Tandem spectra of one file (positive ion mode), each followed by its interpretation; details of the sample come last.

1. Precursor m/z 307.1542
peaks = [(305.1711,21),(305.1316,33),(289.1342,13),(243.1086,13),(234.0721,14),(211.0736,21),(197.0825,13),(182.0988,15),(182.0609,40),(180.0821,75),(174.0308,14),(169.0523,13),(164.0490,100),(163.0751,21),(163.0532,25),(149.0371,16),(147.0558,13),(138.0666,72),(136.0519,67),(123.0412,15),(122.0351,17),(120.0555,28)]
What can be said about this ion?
Small ions: 120.0555 C6H6N3+. It comes off at 2.8 min.

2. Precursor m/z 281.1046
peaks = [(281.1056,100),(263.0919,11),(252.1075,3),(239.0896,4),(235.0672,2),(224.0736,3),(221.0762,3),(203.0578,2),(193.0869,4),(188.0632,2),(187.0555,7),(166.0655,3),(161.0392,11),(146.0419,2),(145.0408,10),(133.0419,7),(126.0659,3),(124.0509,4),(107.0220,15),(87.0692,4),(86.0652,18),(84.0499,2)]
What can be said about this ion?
Losses from the precursor: H2O to 263.0919. Small ions: 126.0659 C5H8N3O+. It comes off at 2.9 min.

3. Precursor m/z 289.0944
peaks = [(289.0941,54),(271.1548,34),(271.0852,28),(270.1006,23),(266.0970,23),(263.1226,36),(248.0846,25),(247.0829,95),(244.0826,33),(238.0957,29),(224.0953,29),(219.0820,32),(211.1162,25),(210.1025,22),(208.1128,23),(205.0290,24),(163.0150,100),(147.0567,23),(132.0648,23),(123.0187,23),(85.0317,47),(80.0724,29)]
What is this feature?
Losses from the precursor: C2H2O to 247.0829. Small ions: 132.0648 C5H10NO3+, 123.0187 C5H3N2O2+. It comes off at 3.0 min.

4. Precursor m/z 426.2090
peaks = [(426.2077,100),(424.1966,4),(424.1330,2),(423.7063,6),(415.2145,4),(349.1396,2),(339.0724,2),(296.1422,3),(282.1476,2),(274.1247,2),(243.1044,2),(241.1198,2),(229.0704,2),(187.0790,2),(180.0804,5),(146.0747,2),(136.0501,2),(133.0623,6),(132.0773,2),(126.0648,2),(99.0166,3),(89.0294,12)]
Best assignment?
Not annotated. It comes off at 3.0 min.

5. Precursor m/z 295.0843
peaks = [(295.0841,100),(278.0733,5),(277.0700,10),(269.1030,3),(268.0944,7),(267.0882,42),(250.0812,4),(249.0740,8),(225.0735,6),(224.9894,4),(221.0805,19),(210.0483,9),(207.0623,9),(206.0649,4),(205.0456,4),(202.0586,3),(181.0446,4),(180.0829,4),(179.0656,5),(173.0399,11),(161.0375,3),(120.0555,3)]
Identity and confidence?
Best ion formula, uncertain: C15H11N4O3+. This scan alone may not settle the call. It comes off at 3.1 min.

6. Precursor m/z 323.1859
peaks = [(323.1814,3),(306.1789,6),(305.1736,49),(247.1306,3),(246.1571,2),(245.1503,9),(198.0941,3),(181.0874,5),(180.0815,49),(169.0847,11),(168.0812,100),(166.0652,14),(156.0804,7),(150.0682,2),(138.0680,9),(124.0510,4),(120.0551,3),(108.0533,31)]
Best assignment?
Best ion formula, uncertain: C18H27O5+. Another ion of the same compound would help confirm this. Some main peaks are unassigned, so the spectrum may be mixed. It comes off at 3.1 min.

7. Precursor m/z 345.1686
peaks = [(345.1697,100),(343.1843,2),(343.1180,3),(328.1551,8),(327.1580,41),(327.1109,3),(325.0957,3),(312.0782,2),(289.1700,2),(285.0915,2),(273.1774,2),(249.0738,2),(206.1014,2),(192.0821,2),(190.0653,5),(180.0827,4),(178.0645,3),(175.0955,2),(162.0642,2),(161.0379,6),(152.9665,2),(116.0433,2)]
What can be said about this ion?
Not annotated. It comes off at 3.1 min.

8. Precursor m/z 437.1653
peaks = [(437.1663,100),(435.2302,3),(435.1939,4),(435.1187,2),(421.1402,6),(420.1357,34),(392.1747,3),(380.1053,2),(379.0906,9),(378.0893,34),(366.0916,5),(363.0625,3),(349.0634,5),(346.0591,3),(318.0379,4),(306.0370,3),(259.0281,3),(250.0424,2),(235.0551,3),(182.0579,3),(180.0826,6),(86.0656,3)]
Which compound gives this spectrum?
Candidate ion formulas, none certain: C20H23F2N4O5+ (62% of fragment height). Losses from the precursor: NH3 to 420.1357, C3H9N to 378.0893. It comes off at 3.2 min.

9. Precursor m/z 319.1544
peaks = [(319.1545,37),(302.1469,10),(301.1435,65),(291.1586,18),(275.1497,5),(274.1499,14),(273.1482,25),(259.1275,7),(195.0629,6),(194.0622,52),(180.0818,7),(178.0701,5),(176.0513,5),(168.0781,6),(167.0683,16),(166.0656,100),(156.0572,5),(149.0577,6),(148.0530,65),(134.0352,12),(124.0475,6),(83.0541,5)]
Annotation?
Losses from the precursor: H2O to 301.1435, CO to 291.1586, CH2O2 to 273.1482. It comes off at 3.2 min.

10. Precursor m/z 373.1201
peaks = [(373.1201,38,"C22H17N2O4+ (precursor)"),(371.2339,7),(356.1129,26),(355.1091,100,"C22H15N2O3+ (loss of H2O)"),(314.0995,14),(313.0961,58,"C20H13N2O2+ (loss of C2H4O2)"),(301.0930,3),(282.0706,4),(281.0667,12),(271.0837,24,"C15H13NO4+•"),(270.1992,3),(253.0710,6),(243.0821,3),(239.0536,7),(234.1316,4),(227.0489,3),(213.0380,4),(211.0559,4),(197.0450,3),(193.0470,3),(180.0815,7,"C13H10N+"),(86.0650,4)]
Annotation?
Best ion formula, uncertain: C22H17N2O4+. Estimated probability 0.63. It comes off at 3.2 min.

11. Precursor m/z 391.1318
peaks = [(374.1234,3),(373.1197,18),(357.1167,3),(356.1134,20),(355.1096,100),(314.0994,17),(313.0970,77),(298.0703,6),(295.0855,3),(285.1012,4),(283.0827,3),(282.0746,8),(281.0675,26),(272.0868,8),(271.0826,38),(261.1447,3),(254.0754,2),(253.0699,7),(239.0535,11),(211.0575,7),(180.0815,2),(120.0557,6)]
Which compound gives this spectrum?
Losses from the precursor: H2O to 373.1197, 2 H2O to 355.1096. It comes off at 3.2 min.

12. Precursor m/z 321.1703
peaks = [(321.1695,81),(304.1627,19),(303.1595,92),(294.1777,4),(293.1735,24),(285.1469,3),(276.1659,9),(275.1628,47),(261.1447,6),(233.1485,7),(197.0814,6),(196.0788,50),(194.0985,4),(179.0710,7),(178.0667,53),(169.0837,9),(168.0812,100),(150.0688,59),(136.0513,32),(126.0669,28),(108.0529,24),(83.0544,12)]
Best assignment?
Best ion formula, uncertain: C18H25O5+. This spectrum alone may not be enough to confirm it. It comes off at 3.3 min.

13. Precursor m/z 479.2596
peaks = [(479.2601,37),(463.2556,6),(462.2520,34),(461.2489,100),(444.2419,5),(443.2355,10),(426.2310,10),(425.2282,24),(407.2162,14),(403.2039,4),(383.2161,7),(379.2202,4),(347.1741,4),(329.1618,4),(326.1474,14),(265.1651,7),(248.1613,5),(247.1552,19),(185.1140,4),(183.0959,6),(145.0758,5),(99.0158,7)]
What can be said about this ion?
Losses from the precursor: 2 H2O to 443.2355. Small ions: 145.0758 C9H9N2+. It comes off at 3.6 min.

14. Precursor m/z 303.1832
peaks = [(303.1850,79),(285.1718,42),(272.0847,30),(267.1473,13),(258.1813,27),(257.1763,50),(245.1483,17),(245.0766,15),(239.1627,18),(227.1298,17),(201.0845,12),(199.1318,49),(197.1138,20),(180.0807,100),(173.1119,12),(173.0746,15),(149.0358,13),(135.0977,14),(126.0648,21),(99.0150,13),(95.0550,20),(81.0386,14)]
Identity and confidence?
Candidate ion formulas, none certain: C16H23N4O2+ (40% of fragment height). Top candidate: [M+H]+ of C16H22N4O2. Assuming C16H23N4O2+: main product ions: 285.1718 C16H21N4O+, 257.1763 C15H21N4+, 227.1298 C13H15N4+, 180.0807 C13H10N+. Losses from the precursor: H2O to 285.1718, CH2O2 to 257.1763. It comes off at 3.6 min.

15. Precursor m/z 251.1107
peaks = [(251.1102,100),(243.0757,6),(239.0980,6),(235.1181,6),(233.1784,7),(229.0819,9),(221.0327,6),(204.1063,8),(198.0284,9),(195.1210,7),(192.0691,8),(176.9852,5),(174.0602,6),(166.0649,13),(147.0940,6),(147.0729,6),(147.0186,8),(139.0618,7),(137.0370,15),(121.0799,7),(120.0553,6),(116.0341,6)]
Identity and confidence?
Small ions: 116.0341 C4H6NO3+. It comes off at 3.7 min.

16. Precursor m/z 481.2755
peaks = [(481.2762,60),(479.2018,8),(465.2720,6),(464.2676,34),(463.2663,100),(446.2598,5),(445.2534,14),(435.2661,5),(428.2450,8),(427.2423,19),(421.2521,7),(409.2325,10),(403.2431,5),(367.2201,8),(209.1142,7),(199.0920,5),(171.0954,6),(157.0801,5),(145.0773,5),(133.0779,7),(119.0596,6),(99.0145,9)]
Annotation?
Losses from the precursor: 2 H2O to 445.2534, 3 H2O to 427.2423. Small ions: 119.0596 C7H7N2+. It comes off at 3.7 min.

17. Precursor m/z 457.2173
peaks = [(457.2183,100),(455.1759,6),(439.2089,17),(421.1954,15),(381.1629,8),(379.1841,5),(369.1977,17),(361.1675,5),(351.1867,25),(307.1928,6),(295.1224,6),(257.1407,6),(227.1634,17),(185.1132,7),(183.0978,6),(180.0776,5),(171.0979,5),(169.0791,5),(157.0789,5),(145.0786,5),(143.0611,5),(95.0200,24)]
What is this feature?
Losses from the precursor: 2 H2O to 421.1954. It comes off at 3.7 min.

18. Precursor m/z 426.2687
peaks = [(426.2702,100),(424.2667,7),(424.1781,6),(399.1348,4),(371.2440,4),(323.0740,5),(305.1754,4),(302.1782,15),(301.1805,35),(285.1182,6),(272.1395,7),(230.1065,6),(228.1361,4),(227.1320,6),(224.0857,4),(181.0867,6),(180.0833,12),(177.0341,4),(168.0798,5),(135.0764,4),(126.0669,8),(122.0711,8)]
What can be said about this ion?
Small ions: 122.0711 C6H8N3+. It comes off at 3.8 min.

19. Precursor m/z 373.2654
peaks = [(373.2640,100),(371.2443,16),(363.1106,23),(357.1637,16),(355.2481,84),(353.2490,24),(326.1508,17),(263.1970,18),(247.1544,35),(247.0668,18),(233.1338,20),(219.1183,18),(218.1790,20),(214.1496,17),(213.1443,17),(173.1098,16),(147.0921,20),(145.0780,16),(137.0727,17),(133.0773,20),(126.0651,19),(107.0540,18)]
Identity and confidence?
Small ions: 147.0921 C9H11N2+. It comes off at 3.8 min.

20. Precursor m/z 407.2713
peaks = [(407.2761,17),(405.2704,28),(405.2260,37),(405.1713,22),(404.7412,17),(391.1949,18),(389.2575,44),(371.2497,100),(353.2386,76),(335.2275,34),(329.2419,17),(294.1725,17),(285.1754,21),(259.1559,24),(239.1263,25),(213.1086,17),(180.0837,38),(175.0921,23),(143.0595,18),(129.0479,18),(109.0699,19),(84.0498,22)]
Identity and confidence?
Losses from the precursor: H2O to 389.2575, 2 H2O to 371.2497, 3 H2O to 353.2386. It comes off at 3.8 min.

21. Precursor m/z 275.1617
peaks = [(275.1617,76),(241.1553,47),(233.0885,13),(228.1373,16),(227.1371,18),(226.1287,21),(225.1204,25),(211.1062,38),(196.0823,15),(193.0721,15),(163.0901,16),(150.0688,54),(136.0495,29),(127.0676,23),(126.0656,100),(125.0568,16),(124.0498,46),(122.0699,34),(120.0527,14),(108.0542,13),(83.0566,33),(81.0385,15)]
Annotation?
Small ions: 126.0656 C5H8N3O+, 124.0498 C5H6N3O+. It comes off at 4.0 min.

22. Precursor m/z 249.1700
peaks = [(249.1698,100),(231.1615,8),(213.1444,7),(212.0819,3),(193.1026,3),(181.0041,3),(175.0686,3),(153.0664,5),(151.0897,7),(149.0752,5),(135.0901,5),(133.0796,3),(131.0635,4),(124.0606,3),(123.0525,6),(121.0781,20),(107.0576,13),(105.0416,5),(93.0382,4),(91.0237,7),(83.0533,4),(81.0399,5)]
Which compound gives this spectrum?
Not annotated. It comes off at 4.1 min.

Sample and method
Sample origin: Homo sapiens
MS platform: maXis
Material: feces on swab
Treatment: storage in 95% ethanol
Title: 20200205 FecalKit LCMS Evaluation
Accession: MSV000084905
